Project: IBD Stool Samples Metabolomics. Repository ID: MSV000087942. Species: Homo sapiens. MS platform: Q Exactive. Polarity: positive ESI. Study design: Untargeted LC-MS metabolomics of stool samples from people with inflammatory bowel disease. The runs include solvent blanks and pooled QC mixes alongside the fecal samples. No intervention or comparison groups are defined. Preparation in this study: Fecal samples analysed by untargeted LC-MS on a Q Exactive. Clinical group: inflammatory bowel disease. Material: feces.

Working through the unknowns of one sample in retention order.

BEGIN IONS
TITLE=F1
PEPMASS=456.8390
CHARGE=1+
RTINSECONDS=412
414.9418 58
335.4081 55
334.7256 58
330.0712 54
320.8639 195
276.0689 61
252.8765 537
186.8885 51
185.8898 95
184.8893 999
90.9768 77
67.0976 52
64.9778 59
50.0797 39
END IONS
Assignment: Reads as inorganic or metal-containing ion. (p = 0.80)

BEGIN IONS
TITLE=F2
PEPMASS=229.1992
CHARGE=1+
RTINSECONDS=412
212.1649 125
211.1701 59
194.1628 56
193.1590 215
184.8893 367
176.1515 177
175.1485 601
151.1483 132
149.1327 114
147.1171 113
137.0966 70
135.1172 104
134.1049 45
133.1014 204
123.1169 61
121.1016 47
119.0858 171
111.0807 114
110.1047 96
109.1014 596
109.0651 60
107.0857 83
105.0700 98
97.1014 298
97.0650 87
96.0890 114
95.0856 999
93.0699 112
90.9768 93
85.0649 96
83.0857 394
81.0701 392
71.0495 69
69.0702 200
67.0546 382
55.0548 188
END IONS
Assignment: Ion C13H26NO2+, likely [M+H]+ of C13H25NO2; structure open. The selected precursor is its M+1 isotope peak. (p = 0.80)

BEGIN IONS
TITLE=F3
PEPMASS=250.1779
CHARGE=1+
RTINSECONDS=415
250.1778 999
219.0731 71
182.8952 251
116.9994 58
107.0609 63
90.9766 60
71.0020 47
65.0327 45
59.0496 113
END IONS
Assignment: Ion formula C13H25NNaO2+; adduct and structure open. Another ion of the same compound would help confirm this.

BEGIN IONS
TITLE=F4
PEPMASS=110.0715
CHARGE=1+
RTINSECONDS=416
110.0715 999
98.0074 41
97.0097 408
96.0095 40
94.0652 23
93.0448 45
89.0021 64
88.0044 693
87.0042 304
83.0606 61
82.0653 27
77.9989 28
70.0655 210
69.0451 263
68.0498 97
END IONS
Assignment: Ion formula C5H8N3+; adduct and structure open. A better scan would help confirm this.

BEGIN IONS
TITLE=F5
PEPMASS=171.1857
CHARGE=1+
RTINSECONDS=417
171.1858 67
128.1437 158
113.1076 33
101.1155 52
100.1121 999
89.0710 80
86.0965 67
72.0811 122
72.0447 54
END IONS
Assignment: Ion C10H23N2+, likely [M+H]+ of C10H22N2; structure open. (p = 0.88).
Peak formulas, by exact mass: 72.0811: C4H10N+ loss of C6H13N; 86.0965: C5H12N+ loss of C5H11N; 100.1121: C6H14N+ loss of C4H9N; 128.1437: C8H18N+ loss of C2H5N; 171.1858: precursor

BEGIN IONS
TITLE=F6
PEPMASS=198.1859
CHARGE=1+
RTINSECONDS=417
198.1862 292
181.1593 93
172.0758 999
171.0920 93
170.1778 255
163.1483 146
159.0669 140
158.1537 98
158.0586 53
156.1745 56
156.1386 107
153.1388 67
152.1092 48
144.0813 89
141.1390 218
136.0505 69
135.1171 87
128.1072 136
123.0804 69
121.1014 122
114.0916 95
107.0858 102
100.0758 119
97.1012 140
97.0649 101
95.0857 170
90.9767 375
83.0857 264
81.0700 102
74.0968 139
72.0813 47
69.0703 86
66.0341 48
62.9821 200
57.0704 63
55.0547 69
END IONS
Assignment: Ion C12H24NO+, likely [M+H]+ of C12H23NO; structure open. Much of the strong signal is not assigned to this ion.

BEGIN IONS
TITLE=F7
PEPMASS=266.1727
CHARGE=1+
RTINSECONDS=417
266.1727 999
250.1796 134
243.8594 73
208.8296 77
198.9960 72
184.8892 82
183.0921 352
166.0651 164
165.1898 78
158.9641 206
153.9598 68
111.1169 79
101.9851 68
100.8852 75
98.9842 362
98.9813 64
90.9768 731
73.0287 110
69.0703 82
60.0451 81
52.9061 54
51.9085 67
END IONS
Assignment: Best ion formula, uncertain: C13H25NNaO3+. Another ion of the same compound would help confirm this.

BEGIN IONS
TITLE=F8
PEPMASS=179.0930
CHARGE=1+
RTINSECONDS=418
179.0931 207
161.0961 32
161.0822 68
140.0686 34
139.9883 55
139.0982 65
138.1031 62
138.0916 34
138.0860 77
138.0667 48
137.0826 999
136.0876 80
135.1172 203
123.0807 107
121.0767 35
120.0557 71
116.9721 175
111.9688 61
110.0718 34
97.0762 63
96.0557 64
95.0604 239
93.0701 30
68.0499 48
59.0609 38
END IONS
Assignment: Best ion formula, uncertain: C8H11N4O+. (p = 0.79).
Peak formulas, by exact mass: 68.0499: C4H6N+; 95.0604: C5H7N2+ loss of C3H4N2O; 96.0557: C4H6N3+ loss of C4H5NO; 97.0762: C5H9N2+ loss of C3H2N2O; 120.0557: C6H6N3+ loss of C2H5NO; 136.0876: C7H10N3+ loss of HNCO; 137.0826: C6H9N4+ loss of C2H2O; 138.0667: C6H8N3O+ loss of C2H3N; 161.0822: C8H9N4+ loss of H2O; 179.0931: precursor

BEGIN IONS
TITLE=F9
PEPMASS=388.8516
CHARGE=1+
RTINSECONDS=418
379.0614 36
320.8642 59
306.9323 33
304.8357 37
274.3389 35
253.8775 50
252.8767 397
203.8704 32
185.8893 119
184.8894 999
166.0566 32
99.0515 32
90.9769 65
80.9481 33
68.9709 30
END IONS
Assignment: Reads as inorganic or metal-containing ion. (p = 0.80)

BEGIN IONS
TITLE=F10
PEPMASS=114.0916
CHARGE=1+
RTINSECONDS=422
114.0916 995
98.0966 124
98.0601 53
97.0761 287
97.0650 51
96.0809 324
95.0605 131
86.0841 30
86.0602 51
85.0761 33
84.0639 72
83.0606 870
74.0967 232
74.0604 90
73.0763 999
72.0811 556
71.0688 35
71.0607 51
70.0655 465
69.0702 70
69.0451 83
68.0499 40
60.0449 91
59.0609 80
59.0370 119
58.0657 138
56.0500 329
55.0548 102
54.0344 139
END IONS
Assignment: Ion C6H12NO+, likely [M+H]+ of C6H11NO; structure open.

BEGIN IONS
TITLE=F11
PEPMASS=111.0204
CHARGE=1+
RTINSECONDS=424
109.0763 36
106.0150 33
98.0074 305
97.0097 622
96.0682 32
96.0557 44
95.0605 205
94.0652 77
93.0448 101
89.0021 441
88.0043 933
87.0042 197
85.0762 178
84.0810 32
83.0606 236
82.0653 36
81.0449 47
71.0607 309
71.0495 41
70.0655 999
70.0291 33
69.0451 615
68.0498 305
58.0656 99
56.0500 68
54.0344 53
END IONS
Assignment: No confident formula. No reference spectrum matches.

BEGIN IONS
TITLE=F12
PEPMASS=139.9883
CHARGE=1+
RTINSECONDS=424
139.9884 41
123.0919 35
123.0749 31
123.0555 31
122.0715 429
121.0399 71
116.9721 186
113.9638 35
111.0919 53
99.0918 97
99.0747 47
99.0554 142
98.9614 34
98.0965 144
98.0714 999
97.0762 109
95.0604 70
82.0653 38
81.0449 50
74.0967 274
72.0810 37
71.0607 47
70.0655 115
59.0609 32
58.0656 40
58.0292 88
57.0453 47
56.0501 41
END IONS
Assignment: No confident formula. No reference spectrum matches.

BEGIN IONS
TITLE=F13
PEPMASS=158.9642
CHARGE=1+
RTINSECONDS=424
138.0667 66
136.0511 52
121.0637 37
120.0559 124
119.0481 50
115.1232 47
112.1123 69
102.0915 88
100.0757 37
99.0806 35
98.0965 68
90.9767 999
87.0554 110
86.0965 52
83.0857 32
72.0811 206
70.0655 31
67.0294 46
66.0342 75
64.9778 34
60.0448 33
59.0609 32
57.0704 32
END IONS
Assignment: No confident formula. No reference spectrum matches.

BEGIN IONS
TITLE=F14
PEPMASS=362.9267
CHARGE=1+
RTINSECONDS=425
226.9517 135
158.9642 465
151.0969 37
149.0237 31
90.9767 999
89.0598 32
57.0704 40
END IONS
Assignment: Probably not a sample metabolite as such: salt cluster ion, C5H5O10Na6+. (p = 0.94)

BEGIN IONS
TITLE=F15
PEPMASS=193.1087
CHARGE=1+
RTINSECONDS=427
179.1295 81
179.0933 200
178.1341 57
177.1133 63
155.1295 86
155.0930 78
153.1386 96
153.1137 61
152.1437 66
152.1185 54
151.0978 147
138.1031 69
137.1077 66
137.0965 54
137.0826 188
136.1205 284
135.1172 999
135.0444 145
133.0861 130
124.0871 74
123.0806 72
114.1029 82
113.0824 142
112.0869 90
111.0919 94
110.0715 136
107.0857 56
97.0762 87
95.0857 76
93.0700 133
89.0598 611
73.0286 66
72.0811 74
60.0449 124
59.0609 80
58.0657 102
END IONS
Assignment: Mass differences fit C2H2O to 151.0978. Low-mass fragments fit 153.1137 C7H13N4+, 151.0978 C7H11N4+, 138.1031 C7H12N3+, 137.1077 C8H13N2+, 137.0965 C9H13O+, 137.0826 C6H9N4+, 135.1172 C10H15+, 133.0861 C6H13O3+, 124.0871 C6H10N3+, 123.0806 C8H11O+, 114.1029 C5H12N3+, 113.0824 C4H9N4+, 112.0869 C5H10N3+, 111.0919 C6H11N2+, 110.0715 C5H8N3+, 97.0762 C5H9N2+, 89.0598 C4H9O2+, 73.0286 C3H5O2+, 72.0811 C4H10N+, 60.0449 C2H6NO+, 59.0609 C2H7N2+, 58.0657 C3H8N+. Often a marker: 89.0598 (polyethylene glycol unit); isomers are possible. No confident formula. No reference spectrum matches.
